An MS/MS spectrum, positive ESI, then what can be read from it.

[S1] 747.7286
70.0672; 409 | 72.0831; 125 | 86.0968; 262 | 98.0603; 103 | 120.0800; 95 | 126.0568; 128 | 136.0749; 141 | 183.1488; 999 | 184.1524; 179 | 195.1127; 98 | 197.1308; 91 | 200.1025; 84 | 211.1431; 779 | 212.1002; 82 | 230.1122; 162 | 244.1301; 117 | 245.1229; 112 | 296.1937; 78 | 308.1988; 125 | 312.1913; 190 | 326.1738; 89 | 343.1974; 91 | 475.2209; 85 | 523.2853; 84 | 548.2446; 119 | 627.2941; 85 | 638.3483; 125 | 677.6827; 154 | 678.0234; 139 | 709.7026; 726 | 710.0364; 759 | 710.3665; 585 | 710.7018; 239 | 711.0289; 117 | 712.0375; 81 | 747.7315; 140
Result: By mass alone: 98.0603 C5H8NO+, 86.0968 C5H12N+. No confident formula. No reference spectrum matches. Observed at 4.8 min.

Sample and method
Source given for the study: food metagenome
Instrument: maXis
Preparation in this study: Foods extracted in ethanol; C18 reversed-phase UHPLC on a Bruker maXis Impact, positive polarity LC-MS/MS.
This injection: dose: 10x dilution; material: food; method: C18 RP-UHPLC, positive mode, maXis Impact; extract: ethanol
Study: FOOD Project - Plate 1
